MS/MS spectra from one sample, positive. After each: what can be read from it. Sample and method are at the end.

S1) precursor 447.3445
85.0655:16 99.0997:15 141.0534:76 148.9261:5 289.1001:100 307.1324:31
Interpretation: Best ion formula, uncertain: C28H47O4+. Some main peaks are unassigned, so the spectrum may be mixed. RT = 77.2 min

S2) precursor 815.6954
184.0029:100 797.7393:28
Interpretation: Best ion formula, uncertain: C47H96N2O6P+. RT = 77.2 min

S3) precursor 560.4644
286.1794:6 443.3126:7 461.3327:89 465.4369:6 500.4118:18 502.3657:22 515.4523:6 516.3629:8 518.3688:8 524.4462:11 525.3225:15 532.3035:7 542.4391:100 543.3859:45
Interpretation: Precursor loses 2 H2O to 524.4462. Best ion formula, uncertain: C35H62NO4+. A better scan would help confirm this. Some main peaks are unassigned, so the spectrum may be mixed. RT = 77.2 min

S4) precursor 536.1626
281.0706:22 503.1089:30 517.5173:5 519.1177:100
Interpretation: Likely siloxane background ion. A better scan would help confirm this. RT = 77.3 min

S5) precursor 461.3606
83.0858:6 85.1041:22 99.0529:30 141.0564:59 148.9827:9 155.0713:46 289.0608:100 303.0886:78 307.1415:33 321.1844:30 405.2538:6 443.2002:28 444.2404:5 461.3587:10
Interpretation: The ion is C29H49O4+. A better scan would help confirm this. Some main peaks are unassigned, so the spectrum may be mixed. RT = 77.5 min

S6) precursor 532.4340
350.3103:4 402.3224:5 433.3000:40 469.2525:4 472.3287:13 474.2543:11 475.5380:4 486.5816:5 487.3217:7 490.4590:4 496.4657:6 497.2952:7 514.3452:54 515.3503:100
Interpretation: Best ion formula, uncertain: C33H58NO4+. A better scan would help confirm this. Some main peaks are unassigned, so the spectrum may be mixed. RT = 77.6 min

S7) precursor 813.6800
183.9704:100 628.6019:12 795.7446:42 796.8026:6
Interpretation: Best ion formula, uncertain: C47H94N2O6P+. A better scan would help confirm this. Some main peaks are unassigned, so the spectrum may be mixed. RT = 77.7 min

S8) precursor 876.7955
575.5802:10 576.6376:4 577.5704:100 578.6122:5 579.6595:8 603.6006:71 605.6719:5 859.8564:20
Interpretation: Best ion formula, uncertain: C55H106NO6+. A better scan would help confirm this. Some main peaks are unassigned, so the spectrum may be mixed. RT = 77.8 min

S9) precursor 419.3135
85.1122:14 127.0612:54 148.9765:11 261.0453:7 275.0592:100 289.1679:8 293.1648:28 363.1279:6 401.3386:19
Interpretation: The ion is C26H43O4+. A better scan would help confirm this. Some main peaks are unassigned, so the spectrum may be mixed. RT = 77.8 min

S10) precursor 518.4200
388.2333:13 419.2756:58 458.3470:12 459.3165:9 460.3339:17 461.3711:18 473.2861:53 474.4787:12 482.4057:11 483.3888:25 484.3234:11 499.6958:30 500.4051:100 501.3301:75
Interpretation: Best ion formula, uncertain: C32H56NO4+. A better scan would help confirm this. RT = 78.0 min

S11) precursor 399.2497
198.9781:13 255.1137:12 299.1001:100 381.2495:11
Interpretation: The ion is C18H40O7P+. A better scan would help confirm this. Some main peaks are unassigned, so the spectrum may be mixed. RT = 78.1 min

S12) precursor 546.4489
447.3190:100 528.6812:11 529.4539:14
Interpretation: Best ion formula, uncertain: C34H60NO4+. A better scan would help confirm this. Some main peaks are unassigned, so the spectrum may be mixed. RT = 78.2 min

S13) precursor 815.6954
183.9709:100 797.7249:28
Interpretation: Best ion formula, uncertain: C47H96N2O6P+. Some main peaks are unassigned, so the spectrum may be mixed. RT = 78.2 min

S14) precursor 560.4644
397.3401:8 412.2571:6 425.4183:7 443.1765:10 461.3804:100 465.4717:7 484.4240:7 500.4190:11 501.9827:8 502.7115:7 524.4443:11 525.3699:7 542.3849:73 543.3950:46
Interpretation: Precursor loses 2 H2O to 524.4443. Best ion formula, uncertain: C35H62NO4+. A better scan would help confirm this. RT = 78.3 min

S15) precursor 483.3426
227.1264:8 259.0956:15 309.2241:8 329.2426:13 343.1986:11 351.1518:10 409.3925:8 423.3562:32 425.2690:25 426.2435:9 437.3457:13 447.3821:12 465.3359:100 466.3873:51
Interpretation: The ion is C29H48NaO4+. Another ion of the same compound would help confirm this. RT = 78.3 min

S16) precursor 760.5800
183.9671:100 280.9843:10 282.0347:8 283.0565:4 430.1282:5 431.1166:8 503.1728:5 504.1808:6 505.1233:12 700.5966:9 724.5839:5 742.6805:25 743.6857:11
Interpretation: Best ion formula, uncertain: C42H83NO8P+. A better scan would help confirm this. Some main peaks are unassigned, so the spectrum may be mixed. RT = 78.4 min

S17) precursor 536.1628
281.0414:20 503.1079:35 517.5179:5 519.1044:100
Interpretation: Likely siloxane background ion. A better scan would help confirm this. RT = 78.5 min

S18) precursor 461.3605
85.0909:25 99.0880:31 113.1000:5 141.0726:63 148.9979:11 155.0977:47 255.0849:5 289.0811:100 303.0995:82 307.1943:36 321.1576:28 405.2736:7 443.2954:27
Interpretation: The ion is C29H49O4+. A better scan would help confirm this. Some main peaks are unassigned, so the spectrum may be mixed. RT = 78.6 min

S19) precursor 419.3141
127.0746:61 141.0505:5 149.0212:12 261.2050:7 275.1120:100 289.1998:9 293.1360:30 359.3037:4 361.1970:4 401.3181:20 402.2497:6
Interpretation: Fragment formulas: 261.2050 C14H29O4+, 127.0746 C7H11O2+. Best ion formula, uncertain: C26H43O4+. Some main peaks are unassigned, so the spectrum may be mixed. RT = 78.8 min

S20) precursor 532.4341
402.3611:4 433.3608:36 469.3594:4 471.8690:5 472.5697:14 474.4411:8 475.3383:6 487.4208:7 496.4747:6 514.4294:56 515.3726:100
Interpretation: Best ion formula, uncertain: C33H58NO4+. Some main peaks are unassigned, so the spectrum may be mixed. RT = 78.9 min

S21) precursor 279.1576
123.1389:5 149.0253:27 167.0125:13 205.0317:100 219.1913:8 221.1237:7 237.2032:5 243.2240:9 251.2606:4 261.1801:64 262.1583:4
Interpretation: Best ion formula, uncertain: C16H23O4+. Some main peaks are unassigned, so the spectrum may be mixed. RT = 79.1 min

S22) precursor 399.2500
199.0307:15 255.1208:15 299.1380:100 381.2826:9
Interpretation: The ion is C18H40O7P+. A better scan would help confirm this. Some main peaks are unassigned, so the spectrum may be mixed. RT = 79.1 min

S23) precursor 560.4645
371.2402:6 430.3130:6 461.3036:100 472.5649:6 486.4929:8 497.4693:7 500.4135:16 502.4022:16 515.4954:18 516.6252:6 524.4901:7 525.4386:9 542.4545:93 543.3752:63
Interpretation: Precursor loses H2O to 542.4545. Best ion formula, uncertain: C35H62NO4+. RT = 79.3 min

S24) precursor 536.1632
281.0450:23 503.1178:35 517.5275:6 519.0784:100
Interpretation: Likely siloxane background ion. A better scan would help confirm this. RT = 79.5 min

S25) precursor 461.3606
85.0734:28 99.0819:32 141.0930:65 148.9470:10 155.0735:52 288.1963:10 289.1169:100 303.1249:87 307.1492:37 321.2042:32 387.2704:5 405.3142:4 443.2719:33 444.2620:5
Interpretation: The ion is C29H49O4+. A better scan would help confirm this. Some main peaks are unassigned, so the spectrum may be mixed. RT = 79.6 min

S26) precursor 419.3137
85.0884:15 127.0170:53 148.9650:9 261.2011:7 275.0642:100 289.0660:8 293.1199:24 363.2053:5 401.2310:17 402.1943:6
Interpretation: Best ion formula, uncertain: C26H43O4+. A better scan would help confirm this. Some main peaks are unassigned, so the spectrum may be mixed. RT = 79.8 min

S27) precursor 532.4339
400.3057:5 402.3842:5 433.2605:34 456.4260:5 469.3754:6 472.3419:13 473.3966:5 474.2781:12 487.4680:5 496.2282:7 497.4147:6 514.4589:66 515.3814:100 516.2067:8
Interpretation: Best ion formula, uncertain: C33H58NO4+. A better scan would help confirm this. Some main peaks are unassigned, so the spectrum may be mixed. RT = 79.9 min

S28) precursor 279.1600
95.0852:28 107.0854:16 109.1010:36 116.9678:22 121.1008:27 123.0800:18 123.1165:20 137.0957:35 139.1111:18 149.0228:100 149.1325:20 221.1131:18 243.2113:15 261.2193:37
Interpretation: Low-mass fragments fit 137.0957 C9H13O+, 123.1165 C9H15+, 121.1008 C9H13+, 109.1010 C8H13+, 95.0852 C7H11+. Formula: undetermined. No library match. RT = 80.1 min

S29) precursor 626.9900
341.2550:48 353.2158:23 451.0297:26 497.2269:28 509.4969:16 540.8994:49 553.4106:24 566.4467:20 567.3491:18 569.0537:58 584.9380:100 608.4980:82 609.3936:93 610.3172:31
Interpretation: Likely inorganic or metal-containing ion. A better scan would help confirm this. RT = 80.1 min

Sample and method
Organism: Mus musculus
Mass spectrometer: LTQ Orbitrap Velos
Run details: time: 2 days; method: lipidomics LC-MS/MS positive mode, LTQ Orbitrap Velos; material: lung
Project: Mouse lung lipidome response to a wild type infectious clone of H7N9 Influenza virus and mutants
